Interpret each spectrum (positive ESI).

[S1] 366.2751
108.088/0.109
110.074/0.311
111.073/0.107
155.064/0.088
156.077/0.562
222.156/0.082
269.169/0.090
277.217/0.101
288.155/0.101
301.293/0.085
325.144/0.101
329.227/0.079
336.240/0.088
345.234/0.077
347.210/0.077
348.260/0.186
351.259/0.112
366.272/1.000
[M+H]+ of C20H35N3O3; a weak lead is His-C14:0, CCCCCCCCCCCCCC(=O)NC(Cc1ncc[nH]1)C(=O)O or something close to it. Retention 307 s.

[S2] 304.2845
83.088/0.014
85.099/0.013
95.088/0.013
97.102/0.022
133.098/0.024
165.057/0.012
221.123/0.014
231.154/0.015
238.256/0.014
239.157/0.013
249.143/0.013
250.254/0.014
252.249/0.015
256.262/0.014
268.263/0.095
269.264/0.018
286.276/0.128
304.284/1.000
Ion C17H38NO3+, likely [M+H]+ of C17H37NO3; structure open. Confidence 0.80. Retention 308 s.
Assigned peaks: m/z 97.102 C7H13+; m/z 250.254 C17H32N+ (loss of 3 H2O); m/z 256.262 C16H34NO+ (loss of CH4O2); m/z 268.263 C17H34NO+ (loss of 2 H2O); m/z 286.276 C17H36NO2+ (loss of H2O); m/z 304.284 precursor

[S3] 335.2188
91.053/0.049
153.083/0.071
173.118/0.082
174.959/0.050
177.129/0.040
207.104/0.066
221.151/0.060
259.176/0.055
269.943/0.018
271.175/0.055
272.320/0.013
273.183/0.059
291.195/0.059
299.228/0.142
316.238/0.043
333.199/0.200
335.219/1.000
Ion formula probably C18H32NaO4+. This scan alone may not settle the call. Retention 309 s.

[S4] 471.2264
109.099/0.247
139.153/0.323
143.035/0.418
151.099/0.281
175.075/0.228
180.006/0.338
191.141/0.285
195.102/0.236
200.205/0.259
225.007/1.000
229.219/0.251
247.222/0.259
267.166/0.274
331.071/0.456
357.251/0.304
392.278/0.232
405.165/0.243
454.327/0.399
Ion formula probably C20H39O10S+. This scan alone may not settle the call. Retention 310 s.

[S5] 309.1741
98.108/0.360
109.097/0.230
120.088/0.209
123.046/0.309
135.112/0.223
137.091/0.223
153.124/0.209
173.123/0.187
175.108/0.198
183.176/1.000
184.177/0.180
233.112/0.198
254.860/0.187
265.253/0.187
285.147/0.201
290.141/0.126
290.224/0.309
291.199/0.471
Ion formula probably C14H29O5S+. This scan alone may not settle the call. Much of the strong signal is not assigned to this ion. Retention 311 s.

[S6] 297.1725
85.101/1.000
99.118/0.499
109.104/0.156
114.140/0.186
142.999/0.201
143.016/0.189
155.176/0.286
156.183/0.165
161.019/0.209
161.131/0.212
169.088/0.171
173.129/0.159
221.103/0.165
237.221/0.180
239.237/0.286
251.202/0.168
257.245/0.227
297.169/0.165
Small ions: 85.101 C6H13+. Retention 312 s.

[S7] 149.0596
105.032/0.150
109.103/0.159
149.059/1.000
Ion formula probably C9H9O2+. May be an in-source fragment. Retention 312 s.

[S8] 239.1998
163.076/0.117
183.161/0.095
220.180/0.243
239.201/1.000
Ion formula probably C15H27O2+. Confidence 0.64. Retention 313 s.
Structure candidates for C15H26O2 [M+H]+, most likely first: Linalyl isovalerate, C=CC(C)(CCC=C(C)C)OC(=O)CC(C)C (30%); none of these (70%)

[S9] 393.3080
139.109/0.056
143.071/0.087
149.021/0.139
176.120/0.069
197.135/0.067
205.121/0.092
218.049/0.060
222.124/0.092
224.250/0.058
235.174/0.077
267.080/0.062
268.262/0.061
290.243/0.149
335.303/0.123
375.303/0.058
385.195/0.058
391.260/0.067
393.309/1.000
Likely Myristamidopropyl betaine, CCCCCCCCCCCCCC(=O)NCCC[N+](C)(C)CC(=O)[O-] or a close isomer (C21H42N2O3, [M+Na]+). This scan alone may not settle the call. Confidence 0.76. Retention 317 s.
Structure candidates for C21H42N2O3 [M+Na]+, most likely first: Myristamidopropyl betaine, CCCCCCCCCCCCCC(=O)NCCC[N+](C)(C)CC(=O)[O-] (76%); none of these (24%)
Assigned peaks: m/z 139.109 C7H16NaO+; m/z 143.071 C7H11O3+; m/z 205.121 C13H17O2+; m/z 268.262 C17H34NO+; m/z 290.243 C17H33NNaO+; m/z 393.309 precursor

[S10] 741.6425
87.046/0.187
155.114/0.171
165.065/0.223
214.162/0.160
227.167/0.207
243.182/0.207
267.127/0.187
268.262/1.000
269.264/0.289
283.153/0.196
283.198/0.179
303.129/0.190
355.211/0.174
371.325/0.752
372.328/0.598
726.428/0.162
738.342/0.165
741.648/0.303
Ion formula probably C42H85N4O6+. This scan alone may not settle the call. Confidence 0.78. Retention 317 s.
Assigned peaks: m/z 165.065 C8H9N2O2+; m/z 243.182 C11H23N4O2+; m/z 283.198 C10H27N4O5+; m/z 371.325 C21H43N2O3+; m/z 372.328 C25H42NO+; m/z 741.648 precursor

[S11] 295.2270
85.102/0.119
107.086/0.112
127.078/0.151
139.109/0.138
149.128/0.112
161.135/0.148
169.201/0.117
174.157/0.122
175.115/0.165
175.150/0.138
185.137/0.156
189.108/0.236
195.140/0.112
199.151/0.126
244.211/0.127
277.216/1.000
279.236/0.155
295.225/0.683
The ion is C18H31O3+. Much of the strong signal is not assigned to this ion. Retention 318 s.

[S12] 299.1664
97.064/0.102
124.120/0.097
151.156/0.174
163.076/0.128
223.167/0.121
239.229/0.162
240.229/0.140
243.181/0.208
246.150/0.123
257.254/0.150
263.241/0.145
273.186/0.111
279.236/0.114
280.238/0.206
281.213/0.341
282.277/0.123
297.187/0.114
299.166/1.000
Ion formula probably C19H23O3+. This scan alone may not settle the call. Much of the strong signal is not assigned to this ion. Retention 319 s.

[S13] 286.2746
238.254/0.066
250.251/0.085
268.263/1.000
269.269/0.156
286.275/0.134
[M+H]+ of C17H35NO2; a weak lead is 1-aminoheptadec-3-ene-1,2-diol, CCCCCCCCCCCCCC=CC(O)C(N)O or something close to it. Confidence 0.51. Retention 320 s.
Assigned peaks: m/z 238.254 C16H32N+ (loss of CH4O2); m/z 250.251 C17H32N+ (loss of 2 H2O); m/z 268.263 C17H34NO+ (loss of H2O); m/z 286.275 precursor

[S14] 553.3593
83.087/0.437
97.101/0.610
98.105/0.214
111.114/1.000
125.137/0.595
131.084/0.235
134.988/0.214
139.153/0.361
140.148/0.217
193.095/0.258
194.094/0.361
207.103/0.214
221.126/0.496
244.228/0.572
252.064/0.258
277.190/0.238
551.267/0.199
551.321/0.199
Small ions: 97.101 C7H13+, 83.087 C6H11+. Retention 321 s.

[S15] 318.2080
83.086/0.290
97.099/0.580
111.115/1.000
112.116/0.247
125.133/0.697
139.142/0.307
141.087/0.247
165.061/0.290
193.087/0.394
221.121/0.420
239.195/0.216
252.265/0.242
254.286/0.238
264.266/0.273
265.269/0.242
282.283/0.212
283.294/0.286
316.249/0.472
Ion formula probably C16H32NO3S+. This scan alone may not settle the call. Much of the strong signal is not assigned to this ion. Retention 321 s.

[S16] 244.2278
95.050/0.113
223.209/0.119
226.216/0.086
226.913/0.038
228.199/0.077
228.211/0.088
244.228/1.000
Ion formula probably C14H30NO2+. This scan alone may not settle the call. Retention 323 s.

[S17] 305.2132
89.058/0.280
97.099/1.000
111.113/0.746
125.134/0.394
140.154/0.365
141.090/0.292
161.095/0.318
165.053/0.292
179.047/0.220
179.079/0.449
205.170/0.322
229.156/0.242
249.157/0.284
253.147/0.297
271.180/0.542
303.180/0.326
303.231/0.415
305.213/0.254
Ion formula probably C16H33O3S+. This scan alone may not settle the call. Much of the strong signal is not assigned to this ion. Retention 323 s.

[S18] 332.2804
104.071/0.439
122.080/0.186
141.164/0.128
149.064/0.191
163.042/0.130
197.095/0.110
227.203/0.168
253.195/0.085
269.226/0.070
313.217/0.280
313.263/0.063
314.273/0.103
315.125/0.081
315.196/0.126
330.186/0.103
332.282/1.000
Ion formula probably C18H38NO4+. This scan alone may not settle the call. Retention 324 s.

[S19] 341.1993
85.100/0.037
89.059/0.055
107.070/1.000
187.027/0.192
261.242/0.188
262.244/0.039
[M+H]+ of C15H32O6S; a weak lead is 2-(2-undecoxyethoxy)ethyl hydrogen sulfate, CCCCCCCCCCCOCCOCCOS(=O)(=O)O or something close to it. Likely class: Organic sulfuric acids and derivatives. Confidence 0.59. Retention 324 s.
Structure candidates for C15H32O6S [M+H]+, most likely first: 2-(2-undecoxyethoxy)ethyl hydrogen sulfate, CCCCCCCCCCCOCCOCCOS(=O)(=O)O (59%); none of these (41%)
Assigned peaks: m/z 89.059 C4H9O2+; m/z 107.070 C4H11O3+; m/z 187.027 C4H11O6S+; m/z 261.242 C15H33O3+ (loss of SO3)

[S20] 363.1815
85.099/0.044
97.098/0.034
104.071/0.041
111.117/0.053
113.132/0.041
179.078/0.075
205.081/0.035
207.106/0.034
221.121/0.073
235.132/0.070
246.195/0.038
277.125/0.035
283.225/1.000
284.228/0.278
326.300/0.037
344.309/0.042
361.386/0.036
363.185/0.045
[M+Na]+ of C15H32O6S; a weak lead is 2-(2-undecoxyethoxy)ethyl hydrogen sulfate, CCCCCCCCCCCOCCOCCOS(=O)(=O)O or something close to it. Another ion of the same compound would help confirm this. Confidence 0.52. Retention 326 s.
Assigned peaks: m/z 111.117 C8H15+; m/z 113.132 C8H17+; m/z 221.121 C10H21O3S+; m/z 283.225 C15H32NaO3+ (loss of SO3); m/z 363.185 precursor

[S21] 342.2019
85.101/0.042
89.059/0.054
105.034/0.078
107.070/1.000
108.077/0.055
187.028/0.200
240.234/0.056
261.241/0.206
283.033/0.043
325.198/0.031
Ion C15H33O6S+, likely [M+H]+ of C15H32O6S; structure open. What was isolated is the M+1 isotope of that ion. Confidence 0.83. Retention 327 s.

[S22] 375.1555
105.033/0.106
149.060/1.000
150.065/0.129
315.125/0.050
Ion formula probably C19H23N2O6+. This scan alone may not settle the call. Confidence 0.71. Retention 328 s.
Assigned peaks: m/z 105.033 C7H5O+; m/z 149.060 C9H9O2+

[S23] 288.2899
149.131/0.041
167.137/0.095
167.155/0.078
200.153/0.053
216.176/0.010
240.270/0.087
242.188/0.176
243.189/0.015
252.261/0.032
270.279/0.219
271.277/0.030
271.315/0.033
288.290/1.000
Ion formula probably C17H38NO2+. Retention 328 s.

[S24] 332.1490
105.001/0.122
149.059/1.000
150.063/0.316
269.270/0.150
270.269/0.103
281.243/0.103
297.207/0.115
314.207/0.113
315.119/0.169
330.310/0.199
Ion formula probably C18H22NO5+. This scan alone may not settle the call. Retention 329 s.

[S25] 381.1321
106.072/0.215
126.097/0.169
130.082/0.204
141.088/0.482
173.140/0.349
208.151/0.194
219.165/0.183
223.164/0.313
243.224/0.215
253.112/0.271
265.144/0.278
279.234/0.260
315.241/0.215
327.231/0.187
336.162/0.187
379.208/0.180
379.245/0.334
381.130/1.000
Ion formula probably C20H22NaO6+. This scan alone may not settle the call. Much of the strong signal is not assigned to this ion. Retention 331 s.

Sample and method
Source: Homo sapiens
Instrument: maXis
Preparation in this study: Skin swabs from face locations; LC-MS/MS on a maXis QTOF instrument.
Time: day 1, 4 hours after first use
Treatment: Colgate facial cleanser
Material: facial skin swab
Study: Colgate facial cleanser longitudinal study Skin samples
